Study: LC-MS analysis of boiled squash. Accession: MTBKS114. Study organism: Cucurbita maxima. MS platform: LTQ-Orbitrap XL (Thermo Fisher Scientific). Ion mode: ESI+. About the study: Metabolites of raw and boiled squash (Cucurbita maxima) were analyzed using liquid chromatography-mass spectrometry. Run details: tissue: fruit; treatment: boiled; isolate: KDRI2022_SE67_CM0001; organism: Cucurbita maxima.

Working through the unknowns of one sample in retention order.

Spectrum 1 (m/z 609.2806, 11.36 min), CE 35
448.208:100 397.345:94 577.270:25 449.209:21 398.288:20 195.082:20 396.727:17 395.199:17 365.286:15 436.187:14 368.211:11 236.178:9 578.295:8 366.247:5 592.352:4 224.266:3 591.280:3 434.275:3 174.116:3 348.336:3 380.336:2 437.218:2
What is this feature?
Best ion formula, uncertain: C33H41N2O9+. This scan alone may not settle the call.

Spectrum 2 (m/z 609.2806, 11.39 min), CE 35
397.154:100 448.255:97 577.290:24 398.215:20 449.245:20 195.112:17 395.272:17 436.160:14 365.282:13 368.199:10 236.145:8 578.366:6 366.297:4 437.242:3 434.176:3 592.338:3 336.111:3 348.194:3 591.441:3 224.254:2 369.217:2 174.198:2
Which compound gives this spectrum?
Tentatively Reserpine, COC(=O)C1C2CC3c4[nH]c5cc(OC)ccc5c4CCN3CC2CC(OC(=O)c2cc(OC)c(OC)c(OC)c2)C1OC (C33H40N2O9, [M+H]+). This scan alone may not settle the call.
Peak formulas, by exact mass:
195.112 = C10H15N2O2+
236.145 = C17H18N+
368.199 = C26H26NO+
436.160 = C21H26NO9+
Chance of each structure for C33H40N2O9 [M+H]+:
Reserpine, COC(=O)C1C2CC3c4[nH]c5cc(OC)ccc5c4CCN3CC2CC(OC(=O)c2cc(OC)c(OC)c(OC)c2)C1OC (0.58)
Methoserpidine, COC(=O)C1C2CC3c4[nH]c5ccc(OC)cc5c4CCN3CC2CC(OC(=O)c2cc(OC)c(OC)c(OC)c2)C1OC (0.18)
something else (0.24)

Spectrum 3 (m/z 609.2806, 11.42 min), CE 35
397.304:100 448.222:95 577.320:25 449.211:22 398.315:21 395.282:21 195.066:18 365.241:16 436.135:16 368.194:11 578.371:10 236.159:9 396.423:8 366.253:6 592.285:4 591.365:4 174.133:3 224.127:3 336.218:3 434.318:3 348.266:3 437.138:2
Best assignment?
Best ion formula, uncertain: C33H41N2O9+.
Peak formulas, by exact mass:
195.066 = C10H11O4+
436.135 = C24H22NO7+

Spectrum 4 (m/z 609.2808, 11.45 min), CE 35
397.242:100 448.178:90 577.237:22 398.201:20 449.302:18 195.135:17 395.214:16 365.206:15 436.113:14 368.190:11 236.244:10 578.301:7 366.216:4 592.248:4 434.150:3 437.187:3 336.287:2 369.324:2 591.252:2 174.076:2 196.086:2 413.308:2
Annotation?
Best ion formula, uncertain: C33H41N2O9+. This scan alone may not settle the call.
Peak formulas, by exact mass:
195.135 = C7H19N2O4+
365.206 = C19H29N2O5+
368.190 = C15H30NO9+
448.178 = C26H26NO6+
449.302 = C30H41O3+
592.248 = C33H38NO9+

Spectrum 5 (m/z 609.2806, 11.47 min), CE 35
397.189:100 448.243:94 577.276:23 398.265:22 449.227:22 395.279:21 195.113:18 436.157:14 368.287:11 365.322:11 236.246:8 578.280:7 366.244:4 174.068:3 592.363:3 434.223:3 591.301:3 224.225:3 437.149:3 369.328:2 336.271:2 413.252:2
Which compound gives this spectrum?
Best ion formula, uncertain: C33H41N2O9+. This scan alone may not settle the call.

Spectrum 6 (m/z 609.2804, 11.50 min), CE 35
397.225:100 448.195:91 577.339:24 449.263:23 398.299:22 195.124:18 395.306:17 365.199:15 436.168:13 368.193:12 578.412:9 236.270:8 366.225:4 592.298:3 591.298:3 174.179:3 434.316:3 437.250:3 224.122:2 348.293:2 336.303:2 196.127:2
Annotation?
[M+H]+ of C33H40N2O9; a weak lead is Reserpine, COC(=O)C1C2CC3c4[nH]c5cc(OC)ccc5c4CCN3CC2CC(OC(=O)c2cc(OC)c(OC)c(OC)c2)C1OC or something close to it. This scan alone may not settle the call.
Peak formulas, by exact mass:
195.124 = C8H19O5+
368.193 = C15H30NO9+
Chance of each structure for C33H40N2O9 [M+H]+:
Reserpine, COC(=O)C1C2CC3c4[nH]c5cc(OC)ccc5c4CCN3CC2CC(OC(=O)c2cc(OC)c(OC)c(OC)c2)C1OC (0.28)
Methoserpidine, COC(=O)C1C2CC3c4[nH]c5ccc(OC)cc5c4CCN3CC2CC(OC(=O)c2cc(OC)c(OC)c(OC)c2)C1OC (0.10)
COC(=O)C1=C(OC)C(OC(=O)c2cc(OC)c(OC)c(OC)c2)CC2CN3CCC4c5ccc(OC)cc5NC4C3CC12 (0.03)
something else (0.59)

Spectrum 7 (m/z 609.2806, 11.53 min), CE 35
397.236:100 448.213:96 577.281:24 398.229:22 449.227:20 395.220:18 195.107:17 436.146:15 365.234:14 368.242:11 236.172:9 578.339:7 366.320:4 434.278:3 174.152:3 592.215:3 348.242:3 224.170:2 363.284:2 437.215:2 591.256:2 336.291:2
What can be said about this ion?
[M+H]+ of C33H40N2O9; a weak lead is Reserpine, COC(=O)C1C2CC3c4[nH]c5cc(OC)ccc5c4CCN3CC2CC(OC(=O)c2cc(OC)c(OC)c(OC)c2)C1OC or something close to it. This scan alone may not settle the call.
Peak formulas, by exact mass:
365.234 = C21H33O5+
368.242 = C20H34NO5+
448.213 = C27H30NO5+
Chance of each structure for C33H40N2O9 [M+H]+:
Reserpine, COC(=O)C1C2CC3c4[nH]c5cc(OC)ccc5c4CCN3CC2CC(OC(=O)c2cc(OC)c(OC)c(OC)c2)C1OC (0.36)
Methoserpidine, COC(=O)C1C2CC3c4[nH]c5ccc(OC)cc5c4CCN3CC2CC(OC(=O)c2cc(OC)c(OC)c(OC)c2)C1OC (0.21)
COC(=O)C1=C(OC)C(OC(=O)c2cc(OC)c(OC)c(OC)c2)CC2CN3CCC4c5ccc(OC)cc5NC4C3CC12 (0.03)
something else (0.40)

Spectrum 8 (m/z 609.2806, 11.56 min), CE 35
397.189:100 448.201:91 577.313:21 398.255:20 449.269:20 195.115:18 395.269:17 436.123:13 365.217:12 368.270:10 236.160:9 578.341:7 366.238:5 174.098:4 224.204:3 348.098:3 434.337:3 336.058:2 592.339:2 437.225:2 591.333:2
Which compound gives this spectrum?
Tentatively Reserpine, COC(=O)C1C2CC3c4[nH]c5cc(OC)ccc5c4CCN3CC2CC(OC(=O)c2cc(OC)c(OC)c(OC)c2)C1OC (C33H40N2O9, [M+H]+). This scan alone may not settle the call.
Peak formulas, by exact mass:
195.115 = C15H15+
365.217 = C17H33O8+
395.269 = C25H35N2O2+
Chance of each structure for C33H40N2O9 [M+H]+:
Reserpine, COC(=O)C1C2CC3c4[nH]c5cc(OC)ccc5c4CCN3CC2CC(OC(=O)c2cc(OC)c(OC)c(OC)c2)C1OC (0.53)
Methoserpidine, COC(=O)C1C2CC3c4[nH]c5ccc(OC)cc5c4CCN3CC2CC(OC(=O)c2cc(OC)c(OC)c(OC)c2)C1OC (0.06)
something else (0.41)

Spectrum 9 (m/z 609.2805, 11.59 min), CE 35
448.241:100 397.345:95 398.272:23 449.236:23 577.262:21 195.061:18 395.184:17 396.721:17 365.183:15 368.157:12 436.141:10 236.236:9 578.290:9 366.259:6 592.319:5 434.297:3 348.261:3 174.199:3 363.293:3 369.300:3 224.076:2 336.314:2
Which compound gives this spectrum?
Composition C33H41N2O9+; not identified further. This scan alone may not settle the call.

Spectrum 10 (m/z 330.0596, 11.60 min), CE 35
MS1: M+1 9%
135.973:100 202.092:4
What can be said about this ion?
Likely inorganic or metal-containing ion.

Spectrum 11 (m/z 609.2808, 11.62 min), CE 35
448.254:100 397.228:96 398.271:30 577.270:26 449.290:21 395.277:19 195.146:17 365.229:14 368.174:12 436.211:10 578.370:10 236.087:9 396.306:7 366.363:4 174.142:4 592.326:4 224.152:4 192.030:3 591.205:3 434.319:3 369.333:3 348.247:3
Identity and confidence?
Best ion formula, uncertain: C33H41N2O9+. This scan alone may not settle the call.

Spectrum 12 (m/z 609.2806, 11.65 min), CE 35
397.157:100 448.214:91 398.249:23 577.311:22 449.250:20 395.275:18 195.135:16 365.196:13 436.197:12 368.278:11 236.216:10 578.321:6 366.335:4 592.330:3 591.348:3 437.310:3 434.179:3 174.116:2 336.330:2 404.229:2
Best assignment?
Tentatively Reserpine, COC(=O)C1C2CC3c4[nH]c5cc(OC)ccc5c4CCN3CC2CC(OC(=O)c2cc(OC)c(OC)c(OC)c2)C1OC (C33H40N2O9, [M+H]+). This scan alone may not settle the call.
Peak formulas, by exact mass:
195.135 = C7H19N2O4+
365.196 = C20H29O6+
395.275 = C30H35+
397.157 = C18H25N2O8+
398.249 = C28H32NO+
436.197 = C22H30NO8+
448.214 = C27H30NO5+
Chance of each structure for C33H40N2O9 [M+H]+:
Reserpine, COC(=O)C1C2CC3c4[nH]c5cc(OC)ccc5c4CCN3CC2CC(OC(=O)c2cc(OC)c(OC)c(OC)c2)C1OC (0.51)
Methoserpidine, COC(=O)C1C2CC3c4[nH]c5ccc(OC)cc5c4CCN3CC2CC(OC(=O)c2cc(OC)c(OC)c(OC)c2)C1OC (0.13)
COC(=O)C1C2CC3c4[nH]c5cc(CO)ccc5c4CCN3CC2CC(OC(=O)c2cc(OC)c(OC)c(OC)c2)C1OC (0.03)
something else (0.33)

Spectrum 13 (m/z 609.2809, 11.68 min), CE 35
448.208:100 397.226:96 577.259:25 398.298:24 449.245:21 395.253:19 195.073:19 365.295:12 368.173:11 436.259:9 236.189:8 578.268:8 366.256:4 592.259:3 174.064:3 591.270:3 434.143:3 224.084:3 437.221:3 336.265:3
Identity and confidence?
Tentatively Reserpine, COC(=O)C1C2CC3c4[nH]c5cc(OC)ccc5c4CCN3CC2CC(OC(=O)c2cc(OC)c(OC)c(OC)c2)C1OC (C33H40N2O9, [M+H]+). This scan alone may not settle the call.
Peak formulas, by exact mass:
365.295 = C25H37N2+
368.173 = C18H26NO7+
395.253 = C21H35N2O5+
577.259 = C32H37N2O8+
Chance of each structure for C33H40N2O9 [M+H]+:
Reserpine, COC(=O)C1C2CC3c4[nH]c5cc(OC)ccc5c4CCN3CC2CC(OC(=O)c2cc(OC)c(OC)c(OC)c2)C1OC (0.51)
Methoserpidine, COC(=O)C1C2CC3c4[nH]c5ccc(OC)cc5c4CCN3CC2CC(OC(=O)c2cc(OC)c(OC)c(OC)c2)C1OC (0.13)
COC(=O)C1C2CC3c4[nH]c5cc(CO)ccc5c4CCN3CC2CC(OC(=O)c2cc(OC)c(OC)c(OC)c2)C1OC (0.03)
something else (0.33)

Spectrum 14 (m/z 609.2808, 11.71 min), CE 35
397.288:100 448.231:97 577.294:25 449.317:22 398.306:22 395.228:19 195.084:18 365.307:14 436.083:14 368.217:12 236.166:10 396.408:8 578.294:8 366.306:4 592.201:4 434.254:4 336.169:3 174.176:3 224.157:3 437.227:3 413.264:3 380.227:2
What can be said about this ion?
[M+H]+ of C33H40N2O9; a weak lead is Reserpine, COC(=O)C1C2CC3c4[nH]c5cc(OC)ccc5c4CCN3CC2CC(OC(=O)c2cc(OC)c(OC)c(OC)c2)C1OC or something close to it. This scan alone may not settle the call.
Peak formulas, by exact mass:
236.166 = C14H22NO2+
Chance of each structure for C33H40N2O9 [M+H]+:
Reserpine, COC(=O)C1C2CC3c4[nH]c5cc(OC)ccc5c4CCN3CC2CC(OC(=O)c2cc(OC)c(OC)c(OC)c2)C1OC (0.36)
Methoserpidine, COC(=O)C1C2CC3c4[nH]c5ccc(OC)cc5c4CCN3CC2CC(OC(=O)c2cc(OC)c(OC)c(OC)c2)C1OC (0.15)
something else (0.49)

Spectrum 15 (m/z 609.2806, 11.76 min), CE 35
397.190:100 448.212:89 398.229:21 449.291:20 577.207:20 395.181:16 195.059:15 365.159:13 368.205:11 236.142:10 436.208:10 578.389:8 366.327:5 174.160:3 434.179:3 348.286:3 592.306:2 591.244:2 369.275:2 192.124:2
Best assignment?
Tentatively Reserpine, COC(=O)C1C2CC3c4[nH]c5cc(OC)ccc5c4CCN3CC2CC(OC(=O)c2cc(OC)c(OC)c(OC)c2)C1OC (C33H40N2O9, [M+H]+). This scan alone may not settle the call.
Peak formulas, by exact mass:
195.059 = C5H11N2O6+
236.142 = C17H18N+
368.205 = C19H30NO6+
395.181 = C19H27N2O7+
397.190 = C26H25N2O2+
448.212 = C27H30NO5+
Chance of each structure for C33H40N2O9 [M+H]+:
Reserpine, COC(=O)C1C2CC3c4[nH]c5cc(OC)ccc5c4CCN3CC2CC(OC(=O)c2cc(OC)c(OC)c(OC)c2)C1OC (0.52)
Methoserpidine, COC(=O)C1C2CC3c4[nH]c5ccc(OC)cc5c4CCN3CC2CC(OC(=O)c2cc(OC)c(OC)c(OC)c2)C1OC (0.13)
COC(=O)C1C2CC3c4[nH]c5cc(CO)ccc5c4CCN3CC2CC(OC(=O)c2cc(OC)c(OC)c(OC)c2)C1OC (0.03)
something else (0.32)

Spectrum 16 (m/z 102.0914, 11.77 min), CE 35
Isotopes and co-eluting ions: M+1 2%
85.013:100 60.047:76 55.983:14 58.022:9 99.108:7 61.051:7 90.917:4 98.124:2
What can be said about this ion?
Best ion formula, uncertain: C5H12NO+. Some main peaks are unassigned, so the spectrum may be mixed.

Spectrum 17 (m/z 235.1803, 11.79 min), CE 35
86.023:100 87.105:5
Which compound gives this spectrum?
Best ion formula, uncertain: C14H23N2O+. Some main peaks are unassigned, so the spectrum may be mixed.

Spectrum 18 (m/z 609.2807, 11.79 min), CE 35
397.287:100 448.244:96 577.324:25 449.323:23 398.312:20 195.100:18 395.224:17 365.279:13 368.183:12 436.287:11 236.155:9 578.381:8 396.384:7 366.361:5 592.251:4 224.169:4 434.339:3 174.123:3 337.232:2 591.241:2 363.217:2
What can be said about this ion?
Tentatively Reserpine, COC(=O)C1C2CC3c4[nH]c5cc(OC)ccc5c4CCN3CC2CC(OC(=O)c2cc(OC)c(OC)c(OC)c2)C1OC (C33H40N2O9, [M+H]+). This scan alone may not settle the call.
Peak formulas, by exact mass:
195.100 = C11H15O3+
436.287 = C28H38NO3+
592.251 = C33H38NO9+
Chance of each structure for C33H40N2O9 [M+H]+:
Reserpine, COC(=O)C1C2CC3c4[nH]c5cc(OC)ccc5c4CCN3CC2CC(OC(=O)c2cc(OC)c(OC)c(OC)c2)C1OC (0.52)
Methoserpidine, COC(=O)C1C2CC3c4[nH]c5ccc(OC)cc5c4CCN3CC2CC(OC(=O)c2cc(OC)c(OC)c(OC)c2)C1OC (0.11)
something else (0.37)

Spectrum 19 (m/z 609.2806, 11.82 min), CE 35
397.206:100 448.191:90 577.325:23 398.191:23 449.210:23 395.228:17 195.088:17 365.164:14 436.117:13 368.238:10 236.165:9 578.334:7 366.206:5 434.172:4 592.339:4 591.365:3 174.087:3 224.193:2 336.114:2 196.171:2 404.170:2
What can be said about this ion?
Tentatively Reserpine, COC(=O)C1C2CC3c4[nH]c5cc(OC)ccc5c4CCN3CC2CC(OC(=O)c2cc(OC)c(OC)c(OC)c2)C1OC (C33H40N2O9, [M+H]+).
Peak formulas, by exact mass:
195.088 = C7H15O6+
236.165 = C14H22NO2+
366.206 = C23H28NO3+
368.238 = C27H30N+
398.191 = C30H24N+
448.191 = C30H26NO3+
Chance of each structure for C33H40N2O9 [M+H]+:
Reserpine, COC(=O)C1C2CC3c4[nH]c5cc(OC)ccc5c4CCN3CC2CC(OC(=O)c2cc(OC)c(OC)c(OC)c2)C1OC (0.56)
Methoserpidine, COC(=O)C1C2CC3c4[nH]c5ccc(OC)cc5c4CCN3CC2CC(OC(=O)c2cc(OC)c(OC)c(OC)c2)C1OC (0.17)
something else (0.27)

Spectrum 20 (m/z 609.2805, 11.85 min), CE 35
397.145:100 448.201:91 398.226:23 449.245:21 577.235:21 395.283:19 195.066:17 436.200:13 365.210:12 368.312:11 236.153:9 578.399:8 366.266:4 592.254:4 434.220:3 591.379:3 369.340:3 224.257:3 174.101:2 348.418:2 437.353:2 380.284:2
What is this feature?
Best ion formula, uncertain: C33H41N2O9+.
Peak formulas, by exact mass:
195.066 = C10H11O4+

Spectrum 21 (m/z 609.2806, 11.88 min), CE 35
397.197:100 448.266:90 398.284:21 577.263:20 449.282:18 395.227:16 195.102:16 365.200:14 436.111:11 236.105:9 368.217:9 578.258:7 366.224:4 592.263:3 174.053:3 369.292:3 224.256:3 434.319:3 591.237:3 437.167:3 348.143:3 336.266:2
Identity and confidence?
Tentatively Reserpine, COC(=O)C1C2CC3c4[nH]c5cc(OC)ccc5c4CCN3CC2CC(OC(=O)c2cc(OC)c(OC)c(OC)c2)C1OC (C33H40N2O9, [M+H]+). This scan alone may not settle the call.
Peak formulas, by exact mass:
195.102 = C11H15O3+
365.200 = C26H25N2+
398.284 = C29H36N+
449.282 = C28H37N2O3+
Chance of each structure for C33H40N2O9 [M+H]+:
Reserpine, COC(=O)C1C2CC3c4[nH]c5cc(OC)ccc5c4CCN3CC2CC(OC(=O)c2cc(OC)c(OC)c(OC)c2)C1OC (0.52)
Methoserpidine, COC(=O)C1C2CC3c4[nH]c5ccc(OC)cc5c4CCN3CC2CC(OC(=O)c2cc(OC)c(OC)c(OC)c2)C1OC (0.12)
something else (0.36)

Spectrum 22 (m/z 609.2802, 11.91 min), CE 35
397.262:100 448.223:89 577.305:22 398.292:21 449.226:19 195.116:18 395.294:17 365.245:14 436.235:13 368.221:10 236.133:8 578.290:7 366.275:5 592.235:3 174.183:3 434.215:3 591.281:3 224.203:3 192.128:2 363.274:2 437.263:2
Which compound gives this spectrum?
[M+H]+ of C33H40N2O9; probably Reserpine, COC(=O)C1C2CC3c4[nH]c5cc(OC)ccc5c4CCN3CC2CC(OC(=O)c2cc(OC)c(OC)c(OC)c2)C1OC or a near isomer. This scan alone may not settle the call.
Peak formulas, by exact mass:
195.116 = C15H15+
368.221 = C23H30NO3+
436.235 = C23H34NO7+
Chance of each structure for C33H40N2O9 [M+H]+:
Reserpine, COC(=O)C1C2CC3c4[nH]c5cc(OC)ccc5c4CCN3CC2CC(OC(=O)c2cc(OC)c(OC)c(OC)c2)C1OC (0.32)
Methoserpidine, COC(=O)C1C2CC3c4[nH]c5ccc(OC)cc5c4CCN3CC2CC(OC(=O)c2cc(OC)c(OC)c(OC)c2)C1OC (0.16)
something else (0.52)
